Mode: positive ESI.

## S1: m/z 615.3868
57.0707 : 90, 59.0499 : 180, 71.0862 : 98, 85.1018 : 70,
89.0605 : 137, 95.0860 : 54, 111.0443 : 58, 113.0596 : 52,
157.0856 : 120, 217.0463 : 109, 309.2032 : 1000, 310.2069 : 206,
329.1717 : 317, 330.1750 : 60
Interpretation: Fragments with one fitting formula: 111.0443 C6H7O2+, 95.0860 C7H11+, 89.0605 C4H9O2+, 85.1018 C6H13+, 71.0862 C5H11+, 59.0499 C3H7O+. No formula scored well. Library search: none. RT = 31.9 min

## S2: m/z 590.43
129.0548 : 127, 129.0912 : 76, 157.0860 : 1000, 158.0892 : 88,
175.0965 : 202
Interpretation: Fragments with one fitting formula: 129.0912 C7H13O2+, 129.0548 C6H9O3+. No formula scored well. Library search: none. RT = 31.9 min

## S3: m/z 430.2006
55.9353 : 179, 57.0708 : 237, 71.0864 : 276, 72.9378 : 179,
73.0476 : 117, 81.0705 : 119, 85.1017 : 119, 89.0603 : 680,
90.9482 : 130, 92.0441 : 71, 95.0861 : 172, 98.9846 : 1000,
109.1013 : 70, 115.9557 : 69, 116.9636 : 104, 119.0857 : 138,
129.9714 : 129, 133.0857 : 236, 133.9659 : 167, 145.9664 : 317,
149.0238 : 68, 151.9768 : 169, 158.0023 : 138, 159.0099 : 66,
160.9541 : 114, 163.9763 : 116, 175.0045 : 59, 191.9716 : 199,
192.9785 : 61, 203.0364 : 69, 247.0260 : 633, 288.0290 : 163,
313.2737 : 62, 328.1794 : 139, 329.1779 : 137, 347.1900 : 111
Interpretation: Fragments with one fitting formula: 119.0857 C9H11+, 109.1013 C8H13+, 95.0861 C7H11+, 89.0603 C4H9O2+, 85.1017 C6H13+, 81.0705 C6H9+, 71.0864 C5H11+. Often a marker: 89.0603 (polyethylene glycol unit); isomers are possible. No formula scored well. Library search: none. RT = 31.9 min

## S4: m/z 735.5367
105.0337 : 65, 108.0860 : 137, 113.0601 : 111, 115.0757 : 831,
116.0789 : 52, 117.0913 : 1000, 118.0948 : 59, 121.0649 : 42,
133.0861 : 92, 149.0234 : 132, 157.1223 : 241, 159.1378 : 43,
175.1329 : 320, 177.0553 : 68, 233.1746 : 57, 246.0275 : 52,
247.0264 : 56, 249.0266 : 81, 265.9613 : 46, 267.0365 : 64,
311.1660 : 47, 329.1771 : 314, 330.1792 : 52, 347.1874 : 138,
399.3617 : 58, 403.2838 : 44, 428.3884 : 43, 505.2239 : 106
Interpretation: Fragments with one fitting formula: 117.0913 C6H13O2+, 115.0757 C6H11O2+, 113.0601 C6H9O2+. No formula scored well. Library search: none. RT = 32.0 min

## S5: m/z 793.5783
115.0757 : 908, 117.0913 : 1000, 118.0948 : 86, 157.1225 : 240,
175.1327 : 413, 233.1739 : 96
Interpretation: Fragments with one fitting formula: 117.0913 C6H13O2+, 115.0757 C6H11O2+. No formula scored well. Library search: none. RT = 32.0 min

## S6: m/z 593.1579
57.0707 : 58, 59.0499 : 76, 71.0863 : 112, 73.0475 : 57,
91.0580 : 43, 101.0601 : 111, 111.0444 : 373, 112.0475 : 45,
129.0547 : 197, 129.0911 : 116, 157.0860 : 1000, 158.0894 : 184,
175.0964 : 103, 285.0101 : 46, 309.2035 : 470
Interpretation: Likely siloxane background ion. A better scan would help confirm this. RT = 31.9 min

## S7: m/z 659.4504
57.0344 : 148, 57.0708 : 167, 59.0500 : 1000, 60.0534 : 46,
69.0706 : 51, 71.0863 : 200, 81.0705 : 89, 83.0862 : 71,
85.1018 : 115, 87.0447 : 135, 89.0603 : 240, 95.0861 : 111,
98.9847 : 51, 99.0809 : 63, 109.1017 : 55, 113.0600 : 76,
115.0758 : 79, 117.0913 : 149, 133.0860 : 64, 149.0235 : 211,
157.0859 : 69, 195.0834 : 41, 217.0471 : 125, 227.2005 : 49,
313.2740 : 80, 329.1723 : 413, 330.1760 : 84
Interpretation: Fragments with one fitting formula: 117.0913 C6H13O2+, 115.0758 C6H11O2+, 113.0600 C6H9O2+, 109.1017 C8H13+, 99.0809 C6H11O+, 95.0861 C7H11+, 89.0603 C4H9O2+, 87.0447 C4H7O2+, 85.1018 C6H13+, 83.0862 C6H11+, 81.0705 C6H9+, 71.0863 C5H11+, 69.0706 C5H9+. Often a marker: 89.0603 (polyethylene glycol unit); isomers are possible. No formula scored well. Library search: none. RT = 31.9 min

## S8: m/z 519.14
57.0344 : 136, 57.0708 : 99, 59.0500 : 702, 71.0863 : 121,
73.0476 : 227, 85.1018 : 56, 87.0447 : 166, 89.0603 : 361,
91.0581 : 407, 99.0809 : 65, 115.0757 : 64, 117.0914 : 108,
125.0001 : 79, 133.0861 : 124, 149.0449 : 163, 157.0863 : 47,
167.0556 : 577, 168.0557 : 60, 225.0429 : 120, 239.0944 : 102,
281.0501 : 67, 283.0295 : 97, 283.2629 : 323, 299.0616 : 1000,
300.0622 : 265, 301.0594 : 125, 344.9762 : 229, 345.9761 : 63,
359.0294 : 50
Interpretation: Likely siloxane background ion. RT = 31.9 min

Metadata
Species: Theonella swinhoei
Acquired on: Q Exactive
Material: whole sponge
Strain: yellow chemotype
Data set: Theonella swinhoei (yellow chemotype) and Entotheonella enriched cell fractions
